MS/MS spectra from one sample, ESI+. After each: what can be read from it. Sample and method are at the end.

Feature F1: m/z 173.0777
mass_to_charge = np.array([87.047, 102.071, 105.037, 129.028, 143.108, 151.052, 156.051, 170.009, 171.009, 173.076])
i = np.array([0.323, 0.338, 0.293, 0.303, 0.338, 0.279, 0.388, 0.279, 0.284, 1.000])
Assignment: Neutral losses: NH3 to 156.051. Observed at 5.2 min.

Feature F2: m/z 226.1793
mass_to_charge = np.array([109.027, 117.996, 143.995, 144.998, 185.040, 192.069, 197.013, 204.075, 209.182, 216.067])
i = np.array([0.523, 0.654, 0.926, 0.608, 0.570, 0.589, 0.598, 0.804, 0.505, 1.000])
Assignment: Unknown. Observed at 4.2 min.

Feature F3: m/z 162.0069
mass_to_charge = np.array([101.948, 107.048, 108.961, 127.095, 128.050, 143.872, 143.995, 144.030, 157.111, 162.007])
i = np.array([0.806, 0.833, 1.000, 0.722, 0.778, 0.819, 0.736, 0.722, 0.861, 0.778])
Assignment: Neutral losses: H2O to 143.995. Observed at 4.2 min.

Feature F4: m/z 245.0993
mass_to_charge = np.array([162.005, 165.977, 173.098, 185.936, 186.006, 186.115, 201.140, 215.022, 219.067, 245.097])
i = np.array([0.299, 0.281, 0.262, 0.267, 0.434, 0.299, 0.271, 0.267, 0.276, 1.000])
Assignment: No confident match or formula. Observed at 4.0 min.

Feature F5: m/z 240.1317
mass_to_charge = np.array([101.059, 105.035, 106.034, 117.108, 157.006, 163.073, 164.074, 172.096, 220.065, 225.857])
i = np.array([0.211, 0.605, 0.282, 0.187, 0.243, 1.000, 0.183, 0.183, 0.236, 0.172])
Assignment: The ion is C13H19O4+. What was isolated is the M+1 isotope of that ion. Observed at 4.2 min.

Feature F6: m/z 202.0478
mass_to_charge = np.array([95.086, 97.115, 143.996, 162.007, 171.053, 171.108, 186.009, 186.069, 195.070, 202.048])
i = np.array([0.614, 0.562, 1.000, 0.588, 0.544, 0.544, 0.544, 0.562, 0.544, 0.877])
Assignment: Unassigned. Observed at 3.4 min.

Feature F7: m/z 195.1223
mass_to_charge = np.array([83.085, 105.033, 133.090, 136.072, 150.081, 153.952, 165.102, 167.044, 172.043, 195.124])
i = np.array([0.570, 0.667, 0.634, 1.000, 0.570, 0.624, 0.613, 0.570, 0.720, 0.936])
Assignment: Unknown. Observed at 3.9 min.

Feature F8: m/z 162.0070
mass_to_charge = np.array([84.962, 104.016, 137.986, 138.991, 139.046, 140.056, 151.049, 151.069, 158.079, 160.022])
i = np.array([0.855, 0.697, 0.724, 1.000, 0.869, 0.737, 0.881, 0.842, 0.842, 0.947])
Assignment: Not annotated. Observed at 3.6 min.

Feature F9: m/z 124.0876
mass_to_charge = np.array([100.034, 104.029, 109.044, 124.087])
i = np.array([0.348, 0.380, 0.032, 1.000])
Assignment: Best ion formula, uncertain: C6H10N3+. A better scan would help confirm this. Observed at 4.4 min.

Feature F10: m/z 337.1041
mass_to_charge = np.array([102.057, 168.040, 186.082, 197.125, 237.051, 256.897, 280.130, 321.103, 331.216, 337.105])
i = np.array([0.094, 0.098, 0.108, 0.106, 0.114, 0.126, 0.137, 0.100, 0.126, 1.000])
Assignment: Best ion formula, uncertain: C18H18NaO5+. This ion alone may not settle the call. Observed at 4.3 min.

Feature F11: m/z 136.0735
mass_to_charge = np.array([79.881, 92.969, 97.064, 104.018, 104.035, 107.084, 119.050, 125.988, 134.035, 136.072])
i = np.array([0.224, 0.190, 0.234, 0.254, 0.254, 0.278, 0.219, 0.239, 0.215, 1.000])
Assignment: The ion is C6H11NNaO+. This ion alone may not settle the call. Some main peaks are unassigned, so the spectrum may be mixed. Observed at 3.9 min.

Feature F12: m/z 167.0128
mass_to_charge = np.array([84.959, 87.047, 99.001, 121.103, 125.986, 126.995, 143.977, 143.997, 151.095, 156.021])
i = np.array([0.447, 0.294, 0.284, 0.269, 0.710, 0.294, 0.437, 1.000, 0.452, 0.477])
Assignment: Neutral losses: HPO3 to 87.047. Observed at 3.5 min.

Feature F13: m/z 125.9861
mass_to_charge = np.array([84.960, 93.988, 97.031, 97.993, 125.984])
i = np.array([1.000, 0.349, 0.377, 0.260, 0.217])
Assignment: Reads as inorganic or metal-containing ion. A better scan would help confirm this. Observed at 3.2 min.

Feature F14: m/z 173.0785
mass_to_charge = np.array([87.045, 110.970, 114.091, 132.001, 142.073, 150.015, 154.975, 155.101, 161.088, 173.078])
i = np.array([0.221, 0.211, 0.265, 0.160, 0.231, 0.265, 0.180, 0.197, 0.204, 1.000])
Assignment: The ion at 87.045 would be the monomer if this is a proton-bound dimer. Observed at 4.0 min.

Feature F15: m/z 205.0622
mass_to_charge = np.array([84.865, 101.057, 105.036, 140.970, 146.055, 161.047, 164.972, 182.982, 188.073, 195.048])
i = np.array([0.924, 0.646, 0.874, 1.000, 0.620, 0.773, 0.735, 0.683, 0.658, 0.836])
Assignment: Best ion formula, uncertain: C13H10NaO+. This ion alone may not settle the call. Some main peaks are unassigned, so the spectrum may be mixed. Observed at 5.1 min.

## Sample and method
Organism or sample type: Homo sapiens
MS platform: maXis (Bruker Daltonics maXis series)
Preparation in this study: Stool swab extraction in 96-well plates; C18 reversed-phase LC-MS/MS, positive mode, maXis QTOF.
Material: human stool
Data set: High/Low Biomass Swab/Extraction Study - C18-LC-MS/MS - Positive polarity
Tags: HighBiomass, LowBiomass
